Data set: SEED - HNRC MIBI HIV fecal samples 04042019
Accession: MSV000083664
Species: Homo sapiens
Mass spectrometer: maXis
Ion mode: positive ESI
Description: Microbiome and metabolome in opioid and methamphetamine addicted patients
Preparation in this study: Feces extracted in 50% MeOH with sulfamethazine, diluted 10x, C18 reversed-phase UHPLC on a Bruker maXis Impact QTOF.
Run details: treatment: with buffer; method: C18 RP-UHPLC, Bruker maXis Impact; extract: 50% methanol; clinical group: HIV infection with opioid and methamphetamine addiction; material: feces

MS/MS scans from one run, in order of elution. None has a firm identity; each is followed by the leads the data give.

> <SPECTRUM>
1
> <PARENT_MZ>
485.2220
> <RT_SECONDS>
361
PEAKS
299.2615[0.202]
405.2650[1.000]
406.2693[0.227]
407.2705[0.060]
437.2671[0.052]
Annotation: Ion formula probably C22H38NaO8S+. This scan alone may not settle the call.

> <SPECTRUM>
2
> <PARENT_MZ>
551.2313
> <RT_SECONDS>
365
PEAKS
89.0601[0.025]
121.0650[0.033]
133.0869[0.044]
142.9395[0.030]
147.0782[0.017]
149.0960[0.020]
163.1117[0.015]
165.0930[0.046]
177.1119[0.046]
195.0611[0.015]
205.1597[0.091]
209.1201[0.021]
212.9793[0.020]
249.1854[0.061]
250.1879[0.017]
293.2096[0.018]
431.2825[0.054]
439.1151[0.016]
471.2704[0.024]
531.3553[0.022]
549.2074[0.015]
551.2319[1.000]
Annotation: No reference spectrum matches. No confident formula. Small ions: 89.0601 C4H9O2+. Possible markers: 89.0601 (polyethylene glycol unit).

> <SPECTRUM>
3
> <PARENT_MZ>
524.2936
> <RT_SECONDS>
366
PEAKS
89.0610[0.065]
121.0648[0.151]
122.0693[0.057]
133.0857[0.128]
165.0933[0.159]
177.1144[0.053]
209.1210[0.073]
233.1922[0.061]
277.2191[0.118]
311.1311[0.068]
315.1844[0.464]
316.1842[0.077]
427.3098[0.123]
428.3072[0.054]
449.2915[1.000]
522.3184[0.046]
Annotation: Ion formula probably C24H46NO9S+.
Annotated peaks: 449.2915 C23H45O6S+; 311.1311 C12H23O9+; 277.2191 C15H33O2S+; 233.1922 C13H29OS+; 209.1210 C9H21O3S+; 165.0933 C7H17O2S+; 133.0857 C6H13O3+; 121.0648 C8H9O+

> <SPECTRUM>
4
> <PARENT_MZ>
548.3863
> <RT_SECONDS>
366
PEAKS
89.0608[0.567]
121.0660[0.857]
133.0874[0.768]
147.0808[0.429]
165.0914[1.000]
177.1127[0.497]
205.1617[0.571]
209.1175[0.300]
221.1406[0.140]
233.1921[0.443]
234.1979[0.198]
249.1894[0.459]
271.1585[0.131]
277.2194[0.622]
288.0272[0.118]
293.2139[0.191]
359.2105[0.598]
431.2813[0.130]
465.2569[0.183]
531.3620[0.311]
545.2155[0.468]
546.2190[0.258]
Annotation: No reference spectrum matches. No confident formula. Precursor loses NH3 to 531.3620.

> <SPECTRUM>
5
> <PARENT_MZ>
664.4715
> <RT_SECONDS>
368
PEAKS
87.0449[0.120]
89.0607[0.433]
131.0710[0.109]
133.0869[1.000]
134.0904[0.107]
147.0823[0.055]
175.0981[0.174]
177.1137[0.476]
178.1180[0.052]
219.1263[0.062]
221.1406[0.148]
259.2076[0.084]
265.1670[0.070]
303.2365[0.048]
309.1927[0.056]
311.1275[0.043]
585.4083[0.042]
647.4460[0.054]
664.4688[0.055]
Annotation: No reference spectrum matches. No confident formula. Small ions: 89.0607 C4H9O2+, 87.0449 C4H7O2+. Possible markers: 89.0607 (polyethylene glycol unit).

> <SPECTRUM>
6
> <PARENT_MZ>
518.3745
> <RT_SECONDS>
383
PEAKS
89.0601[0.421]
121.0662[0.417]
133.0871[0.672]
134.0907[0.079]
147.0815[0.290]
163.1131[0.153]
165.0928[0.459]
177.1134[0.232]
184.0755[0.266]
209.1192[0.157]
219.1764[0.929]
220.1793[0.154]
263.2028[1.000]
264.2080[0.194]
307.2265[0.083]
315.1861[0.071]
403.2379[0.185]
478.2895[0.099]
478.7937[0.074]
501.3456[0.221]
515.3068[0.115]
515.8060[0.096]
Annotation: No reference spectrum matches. No confident formula. Precursor loses NH3 to 501.3456. Small ions: 89.0601 C4H9O2+. Possible markers: 89.0601 (polyethylene glycol unit).

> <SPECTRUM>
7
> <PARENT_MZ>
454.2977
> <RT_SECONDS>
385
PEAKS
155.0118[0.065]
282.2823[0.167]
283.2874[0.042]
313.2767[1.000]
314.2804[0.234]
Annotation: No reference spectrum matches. Candidate ion formulas, none certain: C28H40NO4+ 0.10. Precursor loses C2H8NO4P to 313.2767.

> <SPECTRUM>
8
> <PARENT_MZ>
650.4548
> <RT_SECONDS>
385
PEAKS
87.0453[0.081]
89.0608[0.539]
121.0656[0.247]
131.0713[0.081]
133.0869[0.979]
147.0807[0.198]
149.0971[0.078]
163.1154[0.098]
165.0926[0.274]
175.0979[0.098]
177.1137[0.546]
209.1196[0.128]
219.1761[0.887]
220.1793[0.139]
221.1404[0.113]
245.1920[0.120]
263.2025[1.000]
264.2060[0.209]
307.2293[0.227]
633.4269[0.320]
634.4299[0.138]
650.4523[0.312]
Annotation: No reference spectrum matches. No confident formula. Precursor loses NH3 to 633.4269. Small ions: 149.0971 C10H13O+, 121.0656 C8H9O+, 89.0608 C4H9O2+. Possible markers: 89.0608 (polyethylene glycol unit).

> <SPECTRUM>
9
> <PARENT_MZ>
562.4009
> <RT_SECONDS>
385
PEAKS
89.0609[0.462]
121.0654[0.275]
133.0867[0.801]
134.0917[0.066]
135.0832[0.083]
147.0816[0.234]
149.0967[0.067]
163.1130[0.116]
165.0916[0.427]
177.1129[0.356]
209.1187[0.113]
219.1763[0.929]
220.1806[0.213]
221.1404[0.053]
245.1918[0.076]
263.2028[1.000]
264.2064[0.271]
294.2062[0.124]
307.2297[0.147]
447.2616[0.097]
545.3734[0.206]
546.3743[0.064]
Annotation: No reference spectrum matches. No confident formula. Precursor loses NH3 to 545.3734. Small ions: 149.0967 C10H13O+, 121.0654 C8H9O+.

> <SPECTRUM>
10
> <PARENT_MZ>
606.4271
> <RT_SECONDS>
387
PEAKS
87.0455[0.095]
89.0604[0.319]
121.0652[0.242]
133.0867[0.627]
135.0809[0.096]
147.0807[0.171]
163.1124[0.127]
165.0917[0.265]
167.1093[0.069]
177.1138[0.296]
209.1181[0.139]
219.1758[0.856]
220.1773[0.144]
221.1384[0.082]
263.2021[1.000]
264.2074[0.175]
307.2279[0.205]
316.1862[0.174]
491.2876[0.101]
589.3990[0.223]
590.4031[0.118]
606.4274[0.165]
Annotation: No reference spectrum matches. No confident formula. Precursor loses NH3 to 589.3990. Small ions: 163.1124 C11H15O+, 135.0809 C9H11O+, 121.0652 C8H9O+, 89.0604 C4H9O2+. Possible markers: 89.0604 (polyethylene glycol unit).

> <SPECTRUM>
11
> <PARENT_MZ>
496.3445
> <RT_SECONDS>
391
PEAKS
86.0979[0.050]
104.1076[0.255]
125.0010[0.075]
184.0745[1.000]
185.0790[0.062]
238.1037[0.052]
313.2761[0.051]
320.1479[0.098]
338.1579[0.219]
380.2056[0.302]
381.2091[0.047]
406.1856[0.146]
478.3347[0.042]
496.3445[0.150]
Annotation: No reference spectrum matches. Candidate ion formulas, none certain: C24H50NO9+ 0.40. Small ions: 104.1076 C5H14NO+. Possible markers: 104.1076 (choline).

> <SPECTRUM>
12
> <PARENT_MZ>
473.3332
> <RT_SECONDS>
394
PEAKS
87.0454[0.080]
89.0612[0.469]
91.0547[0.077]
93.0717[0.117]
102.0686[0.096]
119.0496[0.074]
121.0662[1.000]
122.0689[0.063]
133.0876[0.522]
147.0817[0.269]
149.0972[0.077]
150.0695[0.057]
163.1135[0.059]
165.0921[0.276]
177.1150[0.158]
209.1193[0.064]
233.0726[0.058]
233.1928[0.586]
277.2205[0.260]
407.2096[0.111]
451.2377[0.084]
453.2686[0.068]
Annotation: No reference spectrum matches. No confident formula. Small ions: 91.0547 C7H7+.

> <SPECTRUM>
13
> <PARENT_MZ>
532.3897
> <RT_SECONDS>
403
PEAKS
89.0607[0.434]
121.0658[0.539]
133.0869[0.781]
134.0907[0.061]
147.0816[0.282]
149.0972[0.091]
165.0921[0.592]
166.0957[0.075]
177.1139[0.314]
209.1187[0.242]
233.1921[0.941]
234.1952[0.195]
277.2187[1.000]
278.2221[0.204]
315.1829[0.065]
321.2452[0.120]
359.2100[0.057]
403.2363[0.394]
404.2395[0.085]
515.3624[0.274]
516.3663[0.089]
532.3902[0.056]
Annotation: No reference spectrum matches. No confident formula. Precursor loses NH3 to 515.3624. Small ions: 121.0658 C8H9O+, 89.0607 C4H9O2+. Possible markers: 89.0607 (polyethylene glycol unit).

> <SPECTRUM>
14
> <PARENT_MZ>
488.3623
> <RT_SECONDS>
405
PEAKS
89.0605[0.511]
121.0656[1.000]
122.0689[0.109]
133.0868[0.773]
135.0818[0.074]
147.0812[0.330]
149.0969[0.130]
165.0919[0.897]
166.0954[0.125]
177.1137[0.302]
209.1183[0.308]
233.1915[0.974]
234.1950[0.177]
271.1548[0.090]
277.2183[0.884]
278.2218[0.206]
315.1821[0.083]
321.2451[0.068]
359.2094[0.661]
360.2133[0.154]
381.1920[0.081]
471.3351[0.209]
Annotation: Ion formula probably C26H50NO7+. This scan alone may not settle the call.
Annotated peaks: 315.1821 C16H27O6+; 271.1548 C14H23O5+; 209.1183 C12H17O3+; 165.0919 C10H13O2+; 149.0969 C10H13O+; 147.0812 C10H11O+; 121.0656 C8H9O+

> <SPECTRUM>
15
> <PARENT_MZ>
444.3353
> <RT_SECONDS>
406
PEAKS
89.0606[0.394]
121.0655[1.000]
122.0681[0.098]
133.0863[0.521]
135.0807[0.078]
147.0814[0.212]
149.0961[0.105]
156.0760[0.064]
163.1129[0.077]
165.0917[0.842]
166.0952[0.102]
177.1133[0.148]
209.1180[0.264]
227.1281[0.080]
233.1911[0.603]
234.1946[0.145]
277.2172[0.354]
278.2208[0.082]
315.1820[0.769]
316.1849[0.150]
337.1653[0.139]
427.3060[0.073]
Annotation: Tentatively CC(C)(C)CC(C)(C)c1ccc(OCCOCCOCCOCCOCCO)cc1 (C24H42O6, [M+NH4]+).
Annotated peaks: 427.3060 C24H43O6+; 315.1820 C16H27O6+; 233.1911 C16H25O+; 227.1281 C12H19O4+; 209.1180 C12H17O3+; 165.0917 C10H13O2+; 149.0961 C10H13O+; 147.0814 C10H11O+; 135.0807 C9H11O+; 121.0655 C8H9O+
Possible structures for C24H42O6 [M+NH4]+ (probability): 0.68 CC(C)(C)CC(C)(C)c1ccc(OCCOCCOCCOCCOCCO)cc1; 0.04 CCCCCC(C)(C)c1ccc(OCCOCCOCCOCCOCCO)cc1; 0.28 other

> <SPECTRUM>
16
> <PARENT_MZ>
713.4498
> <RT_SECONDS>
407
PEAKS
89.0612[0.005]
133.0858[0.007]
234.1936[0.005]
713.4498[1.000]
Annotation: Ion C36H66NaO12+, likely [M+Na]+ of C36H66O12; structure open. This ion alone may not settle the call.
Annotated peaks: 713.4498 C36H66NaO12+ precursor; 133.0858 C6H13O3+

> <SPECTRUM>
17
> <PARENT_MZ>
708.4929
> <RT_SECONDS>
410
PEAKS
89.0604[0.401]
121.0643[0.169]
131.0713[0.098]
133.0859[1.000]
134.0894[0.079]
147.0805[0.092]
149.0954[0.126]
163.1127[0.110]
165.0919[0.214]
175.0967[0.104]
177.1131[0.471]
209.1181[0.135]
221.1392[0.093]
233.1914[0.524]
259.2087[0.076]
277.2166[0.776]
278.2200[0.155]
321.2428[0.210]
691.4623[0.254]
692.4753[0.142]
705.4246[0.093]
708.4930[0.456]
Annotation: Ion C36H70NO12+, likely [M+NH4]+ of C36H66O12; structure open.
Annotated peaks: 708.4930 C36H70NO12+ precursor; 691.4623 C36H67O12+; 321.2428 C20H33O3+; 277.2166 C18H29O2+; 233.1914 C16H25O+; 221.1392 C10H21O5+; 209.1181 C12H17O3+; 177.1131 C8H17O4+; 175.0967 C8H15O4+; 165.0919 C10H13O2+; 163.1127 C11H15O+; 149.0954 C10H13O+; 147.0805 C10H11O+; 133.0859 C6H13O3+; 131.0713 C6H11O3+; 121.0643 C8H9O+; 89.0604 C4H9O2+
Possible structures for C36H66O12 [M+NH4]+ (probability): 0.40 Octoxynol-11, CC(C)(C)CC(C)(C)c1ccc(OCCOCCOCCOCCOCCOCCOCCOCCOCCOCCOCCO)cc1; 0.20 CCCCCCCCc1ccc(OCCOCCOCCOCCOCCOCCOCCOCCOCCOCCOCCO)cc1; 0.40 other

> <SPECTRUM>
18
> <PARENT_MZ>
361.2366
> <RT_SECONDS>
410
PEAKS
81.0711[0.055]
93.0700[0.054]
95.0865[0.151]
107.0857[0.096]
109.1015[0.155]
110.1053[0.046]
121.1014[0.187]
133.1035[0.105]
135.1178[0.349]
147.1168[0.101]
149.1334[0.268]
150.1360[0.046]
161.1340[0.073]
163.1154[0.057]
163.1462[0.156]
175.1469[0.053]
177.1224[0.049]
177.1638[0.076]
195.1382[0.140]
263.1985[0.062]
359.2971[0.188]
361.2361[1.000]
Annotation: Ion C20H34NaO4+, likely [M+Na]+ of C20H34O4; structure open. This scan alone may not settle the call.
Annotated peaks: 361.2361 C20H34NaO4+ precursor; 195.1382 C12H19O2+; 177.1638 C13H21+; 175.1469 C13H19+; 149.1334 C11H17+; 147.1168 C11H15+; 135.1178 C10H15+; 121.1014 C9H13+; 109.1015 C8H13+; 107.0857 C8H11+; 95.0865 C7H11+; 93.0700 C7H9+
Possible structures for C20H34O4 [M+Na]+ (probability): 0.10 aphidicolin, CC1(CO)C(O)CCC2(C)C1CCC1CC3CC12CCC3(O)CO; 0.05 Kirenol, CC1(C(O)CO)C=C2CCC3C(C)(CO)CC(O)CC3(C)C2CC1; 0.85 other

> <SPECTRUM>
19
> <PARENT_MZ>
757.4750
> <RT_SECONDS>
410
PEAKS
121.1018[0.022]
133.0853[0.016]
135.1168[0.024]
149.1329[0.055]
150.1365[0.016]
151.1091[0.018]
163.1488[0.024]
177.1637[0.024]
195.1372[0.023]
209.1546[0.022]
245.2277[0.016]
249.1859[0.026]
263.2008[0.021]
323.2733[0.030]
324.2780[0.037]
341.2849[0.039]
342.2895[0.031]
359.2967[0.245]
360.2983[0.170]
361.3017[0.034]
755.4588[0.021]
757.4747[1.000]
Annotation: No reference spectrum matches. No confident formula. Small ions: 163.1488 C12H19+, 149.1329 C11H17+, 135.1168 C10H15+, 121.1018 C9H13+.

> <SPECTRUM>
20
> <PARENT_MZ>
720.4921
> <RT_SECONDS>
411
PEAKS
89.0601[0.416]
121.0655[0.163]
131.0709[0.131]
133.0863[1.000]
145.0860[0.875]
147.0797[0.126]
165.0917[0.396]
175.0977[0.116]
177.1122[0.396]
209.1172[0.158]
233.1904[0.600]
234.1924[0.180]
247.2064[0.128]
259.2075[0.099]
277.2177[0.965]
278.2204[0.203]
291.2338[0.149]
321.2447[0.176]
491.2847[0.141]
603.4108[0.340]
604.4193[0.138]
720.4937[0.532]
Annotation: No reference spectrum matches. No confident formula. Small ions: 133.0863 C6H13O3+, 121.0655 C8H9O+, 89.0601 C4H9O2+. Possible markers: 133.0863 (polyethylene glycol unit), 89.0601 (polyethylene glycol unit).

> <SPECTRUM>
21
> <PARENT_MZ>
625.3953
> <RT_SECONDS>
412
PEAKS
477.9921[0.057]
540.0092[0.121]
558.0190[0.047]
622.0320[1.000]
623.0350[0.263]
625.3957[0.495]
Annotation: Ion formula probably C32H58NaO10+. This ion alone may not settle the call. Much of the strong signal is not assigned to this ion.

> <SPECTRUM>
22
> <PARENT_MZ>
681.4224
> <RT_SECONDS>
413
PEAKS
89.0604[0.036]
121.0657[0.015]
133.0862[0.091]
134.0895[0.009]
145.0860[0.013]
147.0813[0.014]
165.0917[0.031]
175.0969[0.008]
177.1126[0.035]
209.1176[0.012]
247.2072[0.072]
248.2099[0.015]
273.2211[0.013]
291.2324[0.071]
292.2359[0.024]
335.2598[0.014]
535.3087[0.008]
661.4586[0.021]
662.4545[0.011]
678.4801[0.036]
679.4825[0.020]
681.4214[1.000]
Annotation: Ion C35H62NaO11+, likely [M+Na]+ of C35H62O11; structure open. This ion alone may not settle the call.
Annotated peaks: 681.4214 C35H62NaO11+ precursor; 335.2598 C21H35O3+; 291.2324 C19H31O2+; 273.2211 C19H29O+; 209.1176 C12H17O3+; 177.1126 C8H17O4+; 175.0969 C8H15O4+; 165.0917 C10H13O2+; 147.0813 C10H11O+; 145.0860 C7H13O3+; 133.0862 C6H13O3+; 121.0657 C8H9O+; 89.0604 C4H9O2+
